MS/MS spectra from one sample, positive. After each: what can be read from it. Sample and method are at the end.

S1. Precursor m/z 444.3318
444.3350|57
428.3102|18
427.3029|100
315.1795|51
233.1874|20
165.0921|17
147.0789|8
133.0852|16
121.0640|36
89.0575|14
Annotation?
[M+NH4]+ of C24H42O6, probably CC(C)(C)CC(C)(C)c1ccc(OCCOCCOCCOCCOCCO)cc1. Likely class: Benzene and substituted derivatives. Retention time: 14.3 min.
Candidates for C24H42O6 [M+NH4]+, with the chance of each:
- CC(C)(C)CC(C)(C)c1ccc(OCCOCCOCCOCCOCCO)cc1: 0.73
- CCCCCC(C)(C)c1ccc(OCCOCCOCCOCCOCCO)cc1: 0.05
- something else: 0.22

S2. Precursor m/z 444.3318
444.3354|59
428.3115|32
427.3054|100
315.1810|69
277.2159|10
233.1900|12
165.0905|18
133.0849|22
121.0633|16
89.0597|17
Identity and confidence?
Precursor loses NH3 to 427.3054. Small ions: 89.0597 C4H9O2+. Commonly read as 89.0597 (polyethylene glycol unit), though other structures fit. Retention time: 14.3 min.

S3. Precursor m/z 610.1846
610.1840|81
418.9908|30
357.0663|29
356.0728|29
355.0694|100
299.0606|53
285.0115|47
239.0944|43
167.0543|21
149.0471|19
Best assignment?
Likely siloxane background ion. This scan alone may not settle the call. Retention time: 14.3 min.

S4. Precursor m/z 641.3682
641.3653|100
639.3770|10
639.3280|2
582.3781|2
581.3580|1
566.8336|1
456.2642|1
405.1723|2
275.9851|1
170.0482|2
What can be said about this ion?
Ion formula C32H58KO10+; adduct and structure open. Another ion of the same compound would help confirm this. Retention time: 14.3 min.

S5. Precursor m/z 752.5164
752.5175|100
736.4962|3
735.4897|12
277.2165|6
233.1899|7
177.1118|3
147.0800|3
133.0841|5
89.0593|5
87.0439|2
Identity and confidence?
Assigned ions: 735.4897 C38H71O13+, 277.2165 C18H29O2+. Ion C38H74NO13+, likely [M+NH4]+ of C38H70O13; structure open. Retention time: 14.3 min.
Candidates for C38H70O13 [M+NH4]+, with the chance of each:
- CC(C)(C)CC(C)(C)c1ccc(OCCOCCOCCOCCOCCOCCOCCOCCOCCOCCOCCOCCO)cc1: 0.51
- CCCCCCCCc1ccc(OCCOCCOCCOCCOCCOCCOCCOCCOCCOCCOCCOCCO)cc1: 0.15
- something else: 0.34

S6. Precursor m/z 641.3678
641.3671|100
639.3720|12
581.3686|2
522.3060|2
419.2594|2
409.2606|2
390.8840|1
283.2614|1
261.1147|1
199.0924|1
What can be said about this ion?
Ion formula C32H58KO10+; adduct and structure open. Another ion of the same compound would help confirm this. Retention time: 14.3 min.

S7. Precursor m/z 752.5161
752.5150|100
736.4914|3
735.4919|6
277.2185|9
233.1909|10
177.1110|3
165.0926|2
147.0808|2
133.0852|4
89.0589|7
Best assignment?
[M+NH4]+ of C38H70O13; a weak lead is CC(C)(C)CC(C)(C)c1ccc(OCCOCCOCCOCCOCCOCCOCCOCCOCCOCCOCCOCCO)cc1 or something close to it. Retention time: 14.3 min.
Candidates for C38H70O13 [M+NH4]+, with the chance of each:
- CC(C)(C)CC(C)(C)c1ccc(OCCOCCOCCOCCOCCOCCOCCOCCOCCOCCOCCOCCO)cc1: 0.24
- CCCCCCCCc1ccc(OCCOCCOCCOCCOCCOCCOCCOCCOCCOCCOCCOCCO)cc1: 0.08
- something else: 0.68

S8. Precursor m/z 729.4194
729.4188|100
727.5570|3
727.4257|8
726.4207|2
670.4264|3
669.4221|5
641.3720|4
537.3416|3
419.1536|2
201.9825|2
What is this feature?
Ion formula C36H66KO12+; adduct and structure open. Another ion of the same compound would help confirm this. Retention time: 14.4 min.

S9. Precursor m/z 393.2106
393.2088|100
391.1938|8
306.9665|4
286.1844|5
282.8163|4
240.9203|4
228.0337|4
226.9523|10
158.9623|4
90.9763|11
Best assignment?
Ion formula C16H34NaO9+; adduct and structure open. Another ion of the same compound would help confirm this. Retention time: 14.4 min.

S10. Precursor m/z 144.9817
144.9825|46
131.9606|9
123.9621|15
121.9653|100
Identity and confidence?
Likely inorganic or metal-containing ion. Retention time: 14.4 min.

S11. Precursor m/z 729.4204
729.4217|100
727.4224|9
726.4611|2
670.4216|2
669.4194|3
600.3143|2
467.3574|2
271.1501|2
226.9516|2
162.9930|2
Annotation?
Ion formula C36H66KO12+; adduct and structure open. Another ion of the same compound would help confirm this. Retention time: 14.4 min.

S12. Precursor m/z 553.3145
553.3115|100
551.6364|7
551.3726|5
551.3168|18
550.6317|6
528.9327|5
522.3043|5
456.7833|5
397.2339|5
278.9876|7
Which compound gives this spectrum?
Tentative composition C28H50KO8+. Another ion of the same compound would help confirm this. Retention time: 14.4 min.

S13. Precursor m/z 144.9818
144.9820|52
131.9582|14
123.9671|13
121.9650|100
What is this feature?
Likely inorganic or metal-containing ion. Retention time: 14.4 min.

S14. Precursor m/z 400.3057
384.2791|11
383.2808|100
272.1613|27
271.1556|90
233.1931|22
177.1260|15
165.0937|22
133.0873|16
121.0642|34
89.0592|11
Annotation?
[M+NH4]+ of C22H38O5; best candidate, uncertain: Triton X-45(n=4), CC(C)(C)CC(C)(C)c1ccc(OCCOCCOCCOCCO)cc1. Retention time: 14.4 min.
Candidates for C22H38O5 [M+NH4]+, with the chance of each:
- Triton X-45(n=4), CC(C)(C)CC(C)(C)c1ccc(OCCOCCOCCOCCO)cc1: 0.68
- something else: 0.32

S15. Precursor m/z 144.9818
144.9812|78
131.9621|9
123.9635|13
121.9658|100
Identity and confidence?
Likely inorganic or metal-containing ion. Retention time: 14.4 min.

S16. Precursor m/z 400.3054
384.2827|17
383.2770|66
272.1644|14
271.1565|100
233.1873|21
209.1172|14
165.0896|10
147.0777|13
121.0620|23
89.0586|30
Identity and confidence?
Ion formula C22H42NO5+; adduct and structure open. This scan alone may not settle the call. Retention time: 14.4 min.

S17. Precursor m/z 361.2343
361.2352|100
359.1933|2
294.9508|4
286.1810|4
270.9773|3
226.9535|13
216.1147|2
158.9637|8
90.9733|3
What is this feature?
Tentative composition C20H34NaO4+. This scan alone may not settle the call. Retention time: 14.4 min.

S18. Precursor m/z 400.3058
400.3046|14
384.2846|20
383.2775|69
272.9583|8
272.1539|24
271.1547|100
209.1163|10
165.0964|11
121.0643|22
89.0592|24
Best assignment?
[M+NH4]+ of C22H38O5; best candidate, uncertain: Triton X-45(n=4), CC(C)(C)CC(C)(C)c1ccc(OCCOCCOCCOCCO)cc1. Retention time: 14.5 min.
Candidates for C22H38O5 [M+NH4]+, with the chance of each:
- Triton X-45(n=4), CC(C)(C)CC(C)(C)c1ccc(OCCOCCOCCOCCO)cc1: 0.66
- CCCCCC(C)(C)c1ccc(OCCOCCOCCOCCO)cc1: 0.03
- something else: 0.31

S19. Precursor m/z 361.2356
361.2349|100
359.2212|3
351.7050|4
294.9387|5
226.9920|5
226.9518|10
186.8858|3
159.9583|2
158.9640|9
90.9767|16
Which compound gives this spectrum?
Tentative composition C20H34NaO4+. This scan alone may not settle the call. Retention time: 14.5 min.

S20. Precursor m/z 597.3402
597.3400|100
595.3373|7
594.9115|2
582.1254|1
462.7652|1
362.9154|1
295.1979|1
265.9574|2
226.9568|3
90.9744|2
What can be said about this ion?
Ion formula C30H54KO9+; adduct and structure open. Another ion of the same compound would help confirm this. Retention time: 14.5 min.

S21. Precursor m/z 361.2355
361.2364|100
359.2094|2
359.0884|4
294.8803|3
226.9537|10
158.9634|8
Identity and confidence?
Tentative composition C20H34NaO4+. This scan alone may not settle the call. Retention time: 14.5 min.

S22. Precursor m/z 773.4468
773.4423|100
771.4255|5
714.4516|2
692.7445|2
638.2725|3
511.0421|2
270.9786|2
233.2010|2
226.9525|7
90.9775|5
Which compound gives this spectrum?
Tentative composition C41H66NaO12+. This scan alone may not settle the call. Retention time: 14.5 min.

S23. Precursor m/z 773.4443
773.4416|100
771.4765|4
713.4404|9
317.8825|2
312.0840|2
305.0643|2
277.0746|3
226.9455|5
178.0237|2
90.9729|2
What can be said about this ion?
Tentative composition C41H66NaO12+. This scan alone may not settle the call. Retention time: 14.5 min.

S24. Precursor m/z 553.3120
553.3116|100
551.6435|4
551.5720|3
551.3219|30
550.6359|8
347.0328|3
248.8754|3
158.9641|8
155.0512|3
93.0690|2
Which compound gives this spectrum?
Tentative composition C28H50KO8+. Another ion of the same compound would help confirm this. Retention time: 14.5 min.

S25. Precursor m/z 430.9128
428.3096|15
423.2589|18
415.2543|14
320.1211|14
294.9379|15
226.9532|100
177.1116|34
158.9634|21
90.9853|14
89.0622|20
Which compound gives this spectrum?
Likely inorganic or metal-containing ion. This scan alone may not settle the call. Retention time: 14.5 min.

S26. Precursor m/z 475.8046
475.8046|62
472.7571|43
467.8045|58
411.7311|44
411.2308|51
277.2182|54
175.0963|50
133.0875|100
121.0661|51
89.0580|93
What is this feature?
Small ions: 89.0580 C4H9O2+. Commonly read as 89.0580 (polyethylene glycol unit), though other structures fit. Retention time: 14.5 min.

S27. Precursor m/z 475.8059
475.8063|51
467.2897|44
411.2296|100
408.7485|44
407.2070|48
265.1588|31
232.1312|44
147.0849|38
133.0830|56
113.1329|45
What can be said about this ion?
Small ions: 113.1329 C8H17+. Retention time: 14.6 min.

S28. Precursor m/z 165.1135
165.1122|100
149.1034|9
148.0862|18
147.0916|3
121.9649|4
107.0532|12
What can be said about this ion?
Ion C8H13N4+, likely [M+H]+ of C8H12N4; structure open. Retention time: 14.6 min.

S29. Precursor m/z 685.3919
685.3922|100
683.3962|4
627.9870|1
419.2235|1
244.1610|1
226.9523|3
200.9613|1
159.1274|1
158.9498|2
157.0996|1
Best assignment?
Ion formula C34H62KO11+; adduct and structure open. Another ion of the same compound would help confirm this. Retention time: 14.6 min.

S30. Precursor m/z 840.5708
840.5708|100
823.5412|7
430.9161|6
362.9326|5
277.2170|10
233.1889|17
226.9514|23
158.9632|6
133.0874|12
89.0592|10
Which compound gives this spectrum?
Tentative composition C42H82NO15+. This scan alone may not settle the call. Retention time: 14.6 min.

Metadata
Source: Citrus sinensis
MS platform: maXis 4G
Material: leaf
Extract: ethanol (100%)
Study: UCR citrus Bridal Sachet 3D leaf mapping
Keywords: citrus, orange, HLB, greening, leaf
